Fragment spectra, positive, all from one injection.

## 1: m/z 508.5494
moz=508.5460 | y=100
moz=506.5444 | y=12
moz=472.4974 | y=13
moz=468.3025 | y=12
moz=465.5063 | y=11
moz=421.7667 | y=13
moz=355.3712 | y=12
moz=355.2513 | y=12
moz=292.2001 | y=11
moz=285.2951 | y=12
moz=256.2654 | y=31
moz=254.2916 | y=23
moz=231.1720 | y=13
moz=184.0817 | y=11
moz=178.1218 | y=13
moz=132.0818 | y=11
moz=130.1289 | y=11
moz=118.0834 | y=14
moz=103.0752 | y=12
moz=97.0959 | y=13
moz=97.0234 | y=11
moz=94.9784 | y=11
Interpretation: Ion formula probably C34H70NO+. This scan alone may not settle the call. It comes off at 599 s.

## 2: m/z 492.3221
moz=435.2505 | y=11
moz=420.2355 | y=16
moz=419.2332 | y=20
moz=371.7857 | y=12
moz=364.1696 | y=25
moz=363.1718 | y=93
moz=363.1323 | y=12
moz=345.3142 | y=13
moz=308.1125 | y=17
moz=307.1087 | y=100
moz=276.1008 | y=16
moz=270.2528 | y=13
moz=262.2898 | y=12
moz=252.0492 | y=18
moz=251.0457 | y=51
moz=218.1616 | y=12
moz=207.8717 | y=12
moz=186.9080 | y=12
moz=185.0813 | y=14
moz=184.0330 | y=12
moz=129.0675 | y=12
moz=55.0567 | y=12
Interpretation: Ion formula probably C28H47NO4P+. Another ion of the same compound would help confirm this. It comes off at 494 s.
Peak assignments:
419.2332 = C24H36O4P+
364.1696 = C19H27NO4P+
363.1718 = C20H28O4P+
345.3142 = C24H41O+
307.1087 = C16H20O4P+
251.0457 = C12H12O4P+

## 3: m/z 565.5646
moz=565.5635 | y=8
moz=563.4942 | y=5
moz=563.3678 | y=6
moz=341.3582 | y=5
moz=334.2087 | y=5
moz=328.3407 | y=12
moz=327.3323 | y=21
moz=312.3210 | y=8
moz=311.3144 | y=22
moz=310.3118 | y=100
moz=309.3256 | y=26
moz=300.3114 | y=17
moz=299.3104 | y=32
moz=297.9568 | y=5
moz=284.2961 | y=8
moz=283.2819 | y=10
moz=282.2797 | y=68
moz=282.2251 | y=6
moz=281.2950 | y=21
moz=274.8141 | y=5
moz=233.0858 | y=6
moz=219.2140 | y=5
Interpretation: Ion formula probably C36H73N2O2+. This scan alone may not settle the call. It comes off at 609 s.
Peak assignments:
565.5635 = C36H73N2O2+ (precursor)
310.3118 = C20H40NO+
309.3256 = C20H41N2+
284.2961 = C18H38NO+
282.2797 = C18H36NO+
281.2950 = C18H37N2+
Chance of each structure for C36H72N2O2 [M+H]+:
N-[2-(hexadecanoylamino)ethyl]octadecanamide, CCCCCCCCCCCCCCCCCC(=O)NCCNC(=O)CCCCCCCCCCCCCCC: 14%
N-[4-(hexadecanoylamino)butyl]hexadecanamide, CCCCCCCCCCCCCCCC(=O)NCCCCNC(=O)CCCCCCCCCCCCCCC: 9%
none of these: 77%

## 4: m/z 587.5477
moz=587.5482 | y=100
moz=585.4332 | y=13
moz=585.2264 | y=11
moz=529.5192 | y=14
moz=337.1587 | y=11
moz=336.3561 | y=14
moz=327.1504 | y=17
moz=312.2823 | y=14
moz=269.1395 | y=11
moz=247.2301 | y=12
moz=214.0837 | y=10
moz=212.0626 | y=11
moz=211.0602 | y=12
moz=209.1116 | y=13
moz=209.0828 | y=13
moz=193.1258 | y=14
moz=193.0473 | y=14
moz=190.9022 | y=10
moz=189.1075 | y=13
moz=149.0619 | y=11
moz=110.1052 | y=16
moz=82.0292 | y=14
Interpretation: The ion is C36H72N2NaO2+. Another ion of the same compound would help confirm this. It comes off at 608 s.

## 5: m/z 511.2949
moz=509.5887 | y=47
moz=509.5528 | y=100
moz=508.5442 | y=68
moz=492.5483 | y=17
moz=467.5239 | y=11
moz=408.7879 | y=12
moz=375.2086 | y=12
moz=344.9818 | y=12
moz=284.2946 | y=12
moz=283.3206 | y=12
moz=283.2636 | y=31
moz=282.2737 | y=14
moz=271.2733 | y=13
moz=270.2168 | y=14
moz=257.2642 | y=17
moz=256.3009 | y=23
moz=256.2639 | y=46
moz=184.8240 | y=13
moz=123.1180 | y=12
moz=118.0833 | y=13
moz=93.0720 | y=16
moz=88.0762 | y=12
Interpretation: The ion is C29H45NaO4P+. Another ion of the same compound would help confirm this. Much of the strong signal is not assigned to this ion. It comes off at 595 s.

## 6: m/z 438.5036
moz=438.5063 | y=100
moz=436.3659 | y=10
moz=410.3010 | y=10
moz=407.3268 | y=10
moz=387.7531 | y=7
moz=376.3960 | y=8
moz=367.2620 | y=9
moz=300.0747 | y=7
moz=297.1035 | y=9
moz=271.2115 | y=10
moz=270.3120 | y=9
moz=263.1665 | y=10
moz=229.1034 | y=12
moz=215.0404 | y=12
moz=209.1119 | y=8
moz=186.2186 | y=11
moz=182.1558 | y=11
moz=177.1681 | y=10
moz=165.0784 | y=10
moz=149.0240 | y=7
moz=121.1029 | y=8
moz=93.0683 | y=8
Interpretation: Ion formula probably C30H64N+. This scan alone may not settle the call. It comes off at 590 s.

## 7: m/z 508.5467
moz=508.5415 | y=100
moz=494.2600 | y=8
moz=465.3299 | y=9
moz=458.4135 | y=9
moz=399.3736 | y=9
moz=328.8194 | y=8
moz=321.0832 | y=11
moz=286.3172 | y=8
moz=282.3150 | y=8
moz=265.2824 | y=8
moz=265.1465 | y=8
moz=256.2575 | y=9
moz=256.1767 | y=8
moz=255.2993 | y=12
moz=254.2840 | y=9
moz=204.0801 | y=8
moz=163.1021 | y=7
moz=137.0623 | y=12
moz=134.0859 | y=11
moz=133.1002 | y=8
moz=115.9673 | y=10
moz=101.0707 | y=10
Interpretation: Ion formula probably C34H70NO+. This scan alone may not settle the call. It comes off at 569 s.

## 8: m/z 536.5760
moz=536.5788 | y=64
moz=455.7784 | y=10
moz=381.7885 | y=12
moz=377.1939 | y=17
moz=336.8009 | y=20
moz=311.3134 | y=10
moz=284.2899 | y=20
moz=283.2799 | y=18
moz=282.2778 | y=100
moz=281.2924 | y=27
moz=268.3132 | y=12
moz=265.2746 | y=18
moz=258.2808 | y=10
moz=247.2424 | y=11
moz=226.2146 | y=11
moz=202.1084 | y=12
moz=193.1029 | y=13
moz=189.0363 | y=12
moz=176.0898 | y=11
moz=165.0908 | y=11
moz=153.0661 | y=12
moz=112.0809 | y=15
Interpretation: Ion formula probably C36H74NO+. It comes off at 596 s.

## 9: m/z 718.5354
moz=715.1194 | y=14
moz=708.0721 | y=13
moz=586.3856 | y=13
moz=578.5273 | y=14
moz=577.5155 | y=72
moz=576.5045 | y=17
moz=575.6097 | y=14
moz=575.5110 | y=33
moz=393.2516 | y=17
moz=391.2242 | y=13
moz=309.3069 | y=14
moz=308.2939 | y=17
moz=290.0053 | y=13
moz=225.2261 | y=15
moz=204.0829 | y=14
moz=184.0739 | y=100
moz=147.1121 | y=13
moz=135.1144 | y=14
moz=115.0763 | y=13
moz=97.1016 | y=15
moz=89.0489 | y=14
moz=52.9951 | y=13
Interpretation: The ion is C39H77NO8P+. It comes off at 509 s.

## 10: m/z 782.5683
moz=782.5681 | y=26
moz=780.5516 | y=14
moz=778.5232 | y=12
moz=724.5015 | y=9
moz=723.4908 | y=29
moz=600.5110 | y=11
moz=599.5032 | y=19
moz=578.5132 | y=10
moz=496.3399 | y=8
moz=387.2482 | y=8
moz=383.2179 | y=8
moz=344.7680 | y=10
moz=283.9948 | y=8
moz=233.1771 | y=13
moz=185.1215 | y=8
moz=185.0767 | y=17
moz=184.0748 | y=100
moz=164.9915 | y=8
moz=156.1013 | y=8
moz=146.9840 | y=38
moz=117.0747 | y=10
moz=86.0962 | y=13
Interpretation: Ion formula probably C42H82NNaO8P+. Likely class: Glycerophospholipids. It comes off at 600 s.
Peak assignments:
782.5681 = C42H82NNaO8P+ (precursor)
723.4908 = C39H73NaO8P+
496.3399 = C24H51NO7P+
164.9915 = C2H7NaO5P+
156.1013 = C8H14NO2+
146.9840 = C4H4O4P+
86.0962 = C5H12N+

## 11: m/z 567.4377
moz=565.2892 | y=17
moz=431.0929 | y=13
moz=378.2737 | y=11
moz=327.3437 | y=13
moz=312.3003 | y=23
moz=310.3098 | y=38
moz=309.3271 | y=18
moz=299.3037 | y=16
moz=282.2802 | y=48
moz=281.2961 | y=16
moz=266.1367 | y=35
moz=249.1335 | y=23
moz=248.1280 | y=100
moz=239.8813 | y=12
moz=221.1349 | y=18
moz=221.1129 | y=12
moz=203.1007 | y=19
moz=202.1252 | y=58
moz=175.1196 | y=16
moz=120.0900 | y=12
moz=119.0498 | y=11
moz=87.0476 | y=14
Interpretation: No annotation. It comes off at 591 s.

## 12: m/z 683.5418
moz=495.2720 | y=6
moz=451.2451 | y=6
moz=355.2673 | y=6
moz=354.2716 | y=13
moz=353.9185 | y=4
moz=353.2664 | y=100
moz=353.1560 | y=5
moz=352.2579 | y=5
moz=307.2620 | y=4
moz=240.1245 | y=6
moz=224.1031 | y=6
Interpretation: Ion formula probably C38H76NaO8+. This scan alone may not settle the call. It comes off at 506 s.

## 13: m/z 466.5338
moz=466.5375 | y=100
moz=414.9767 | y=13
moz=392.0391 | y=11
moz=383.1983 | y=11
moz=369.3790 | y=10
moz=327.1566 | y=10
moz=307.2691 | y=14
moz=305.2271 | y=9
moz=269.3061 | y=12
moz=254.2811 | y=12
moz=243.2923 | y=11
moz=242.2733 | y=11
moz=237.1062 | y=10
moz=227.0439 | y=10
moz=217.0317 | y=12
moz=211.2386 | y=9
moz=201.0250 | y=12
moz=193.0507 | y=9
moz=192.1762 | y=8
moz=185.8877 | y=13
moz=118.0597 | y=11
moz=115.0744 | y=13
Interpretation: Ion formula probably C32H68N+. It comes off at 557 s.

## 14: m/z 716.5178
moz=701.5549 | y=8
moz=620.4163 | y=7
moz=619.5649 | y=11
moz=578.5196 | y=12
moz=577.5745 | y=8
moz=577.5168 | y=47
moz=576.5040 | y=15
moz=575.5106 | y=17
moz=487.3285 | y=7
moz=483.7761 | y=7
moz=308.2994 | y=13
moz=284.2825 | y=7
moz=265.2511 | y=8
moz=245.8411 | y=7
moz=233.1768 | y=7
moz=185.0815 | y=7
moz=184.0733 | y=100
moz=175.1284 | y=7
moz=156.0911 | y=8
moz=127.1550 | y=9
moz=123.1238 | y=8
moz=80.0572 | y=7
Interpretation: Ion formula probably C39H75NO8P+. Likely class: Glycerophospholipids. It comes off at 569 s.
Peak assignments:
577.5168 = C37H69O4+
265.2511 = C18H33O+
185.0815 = C9H13O4+
184.0733 = C5H15NO4P+

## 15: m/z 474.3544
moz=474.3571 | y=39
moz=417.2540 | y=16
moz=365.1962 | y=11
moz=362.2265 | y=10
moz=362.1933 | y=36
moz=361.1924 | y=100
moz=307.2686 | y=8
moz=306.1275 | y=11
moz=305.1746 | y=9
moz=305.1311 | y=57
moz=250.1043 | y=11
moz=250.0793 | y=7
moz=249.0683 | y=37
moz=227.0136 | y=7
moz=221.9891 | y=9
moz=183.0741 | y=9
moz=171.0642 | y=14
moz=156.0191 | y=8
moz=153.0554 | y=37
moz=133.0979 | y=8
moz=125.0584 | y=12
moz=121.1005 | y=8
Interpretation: Ion formula probably C29H48NO4+. This scan alone may not settle the call. Much of the strong signal is not assigned to this ion. It comes off at 586 s.

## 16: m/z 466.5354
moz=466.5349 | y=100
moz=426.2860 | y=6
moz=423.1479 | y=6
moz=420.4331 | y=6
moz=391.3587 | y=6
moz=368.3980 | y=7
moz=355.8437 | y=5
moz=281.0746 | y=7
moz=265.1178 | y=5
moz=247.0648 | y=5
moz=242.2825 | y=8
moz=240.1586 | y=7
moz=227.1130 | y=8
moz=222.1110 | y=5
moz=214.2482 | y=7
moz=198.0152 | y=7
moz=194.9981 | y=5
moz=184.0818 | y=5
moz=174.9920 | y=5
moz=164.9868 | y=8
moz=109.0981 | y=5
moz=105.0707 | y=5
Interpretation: Ion formula probably C32H68N+. It comes off at 590 s.

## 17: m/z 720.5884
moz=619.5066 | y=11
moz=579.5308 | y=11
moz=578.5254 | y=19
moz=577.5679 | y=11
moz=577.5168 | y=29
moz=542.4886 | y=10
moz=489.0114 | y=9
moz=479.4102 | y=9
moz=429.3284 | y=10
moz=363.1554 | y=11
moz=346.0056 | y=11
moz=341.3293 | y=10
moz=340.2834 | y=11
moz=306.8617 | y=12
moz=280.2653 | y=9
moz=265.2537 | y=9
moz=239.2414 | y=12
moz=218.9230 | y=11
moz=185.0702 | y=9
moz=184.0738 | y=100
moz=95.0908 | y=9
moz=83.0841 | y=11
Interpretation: Ion formula probably C40H83NO7P+. Likely class: Glycerophospholipids. It comes off at 480 s.
Peak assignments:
619.5066 = C35H72O6P+
578.5254 = C33H73NO4P+
577.5168 = C37H69O4+
340.2834 = C20H38NO3+
280.2653 = C18H34NO+
265.2537 = C18H33O+
184.0738 = C5H15NO4P+

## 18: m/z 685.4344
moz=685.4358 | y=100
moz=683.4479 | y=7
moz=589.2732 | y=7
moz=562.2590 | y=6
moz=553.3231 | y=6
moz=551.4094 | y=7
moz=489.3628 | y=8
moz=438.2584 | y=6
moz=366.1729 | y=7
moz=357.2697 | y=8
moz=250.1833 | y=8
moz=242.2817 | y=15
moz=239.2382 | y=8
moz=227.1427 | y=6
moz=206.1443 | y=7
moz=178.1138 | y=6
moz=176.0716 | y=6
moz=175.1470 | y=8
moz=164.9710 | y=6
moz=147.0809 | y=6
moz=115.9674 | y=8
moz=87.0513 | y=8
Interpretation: The ion is C42H63NaO4P+. Another ion of the same compound would help confirm this. It comes off at 536 s.

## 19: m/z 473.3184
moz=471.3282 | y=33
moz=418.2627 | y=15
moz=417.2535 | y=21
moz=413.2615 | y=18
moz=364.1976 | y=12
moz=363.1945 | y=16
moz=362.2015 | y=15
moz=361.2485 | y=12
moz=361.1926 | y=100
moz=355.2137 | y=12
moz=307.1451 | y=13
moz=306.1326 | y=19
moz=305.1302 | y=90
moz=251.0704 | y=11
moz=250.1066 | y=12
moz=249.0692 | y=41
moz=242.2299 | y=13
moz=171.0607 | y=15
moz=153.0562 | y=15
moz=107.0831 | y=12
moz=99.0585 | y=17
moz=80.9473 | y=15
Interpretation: The ion is C29H46O3P+. This scan alone may not settle the call. It comes off at 588 s.

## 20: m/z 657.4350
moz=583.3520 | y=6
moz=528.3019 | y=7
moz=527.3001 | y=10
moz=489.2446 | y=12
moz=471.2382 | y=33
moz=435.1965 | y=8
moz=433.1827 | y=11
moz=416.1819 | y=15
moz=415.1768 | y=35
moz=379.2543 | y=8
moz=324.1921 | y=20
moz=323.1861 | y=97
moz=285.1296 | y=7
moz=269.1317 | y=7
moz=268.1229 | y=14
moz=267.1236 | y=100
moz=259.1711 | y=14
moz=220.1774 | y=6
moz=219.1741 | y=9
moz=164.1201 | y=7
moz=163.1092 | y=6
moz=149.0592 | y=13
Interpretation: Tentatively CC(C)(C)c1cc(CCC(=O)OCC(CO)(CO)COC(=O)CCc2cc(C(C)(C)C)c(O)c(C(C)(C)C)c2)cc(C(C)(C)C)c1O (C39H60O8, [M+H]+). Likely class: Benzene and substituted derivatives. It comes off at 510 s.
Peak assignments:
527.3001 = C31H43O7+
489.2446 = C27H37O8+
471.2382 = C27H35O7+
433.1827 = C23H29O8+
415.1768 = C23H27O7+
323.1861 = C18H27O5+
285.1296 = C21H17O+
269.1317 = C21H17+
267.1236 = C14H19O5+
259.1711 = C17H23O2+
219.1741 = C15H23O+
149.0592 = C9H9O2+
Chance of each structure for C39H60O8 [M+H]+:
CC(C)(C)c1cc(CCC(=O)OCC(CO)(CO)COC(=O)CCc2cc(C(C)(C)C)c(O)c(C(C)(C)C)c2)cc(C(C)(C)C)c1O: 62%
CC(C)(C)c1cc(CCC(=O)OCC(C)(COC(=O)CCc2cc(C(C)(C)C)c(O)c(C(C)(C)C)c2)C(O)O)cc(C(C)(C)C)c1O: 7%
none of these: 31%

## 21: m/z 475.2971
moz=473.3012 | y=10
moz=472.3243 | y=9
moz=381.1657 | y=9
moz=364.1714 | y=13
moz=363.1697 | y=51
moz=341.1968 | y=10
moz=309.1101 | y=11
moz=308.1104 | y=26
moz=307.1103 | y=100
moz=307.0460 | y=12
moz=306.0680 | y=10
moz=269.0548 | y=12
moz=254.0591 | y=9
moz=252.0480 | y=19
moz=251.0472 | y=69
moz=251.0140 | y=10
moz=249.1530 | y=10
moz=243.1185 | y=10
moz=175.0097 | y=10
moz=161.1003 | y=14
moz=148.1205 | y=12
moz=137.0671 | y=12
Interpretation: Ion formula probably C28H44O4P+. It comes off at 490 s.
Peak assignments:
363.1697 = C20H28O4P+
307.1103 = C16H20O4P+
243.1185 = C19H15+
Chance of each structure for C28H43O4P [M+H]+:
CC(C)(C)CC(C)(C)c1ccc(OP(=O)(O)Oc2ccc(C(C)(C)CC(C)(C)C)cc2)cc1: 29%
bis(2,4-ditert-butylphenyl) hydrogen phosphate, CC(C)(C)c1ccc(OP(=O)(O)Oc2ccc(C(C)(C)C)cc2C(C)(C)C)c(C(C)(C)C)c1: 8%
none of these: 63%

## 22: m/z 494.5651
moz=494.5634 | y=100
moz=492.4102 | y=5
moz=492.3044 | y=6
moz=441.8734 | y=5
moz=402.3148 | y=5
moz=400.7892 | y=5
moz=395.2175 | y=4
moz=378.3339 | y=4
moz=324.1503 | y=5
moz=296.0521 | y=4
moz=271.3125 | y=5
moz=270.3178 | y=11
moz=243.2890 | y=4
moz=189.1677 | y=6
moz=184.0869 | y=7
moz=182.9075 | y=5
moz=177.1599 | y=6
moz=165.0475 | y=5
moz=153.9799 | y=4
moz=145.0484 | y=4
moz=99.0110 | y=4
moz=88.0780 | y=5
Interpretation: Ion formula probably C34H72N+. It comes off at 552 s.

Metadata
Study organism: Homo sapiens
Acquired on: maXis
Preparation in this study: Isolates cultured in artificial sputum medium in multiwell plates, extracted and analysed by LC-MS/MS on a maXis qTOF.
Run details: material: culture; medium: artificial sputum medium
Title: CF Strains ASM Media
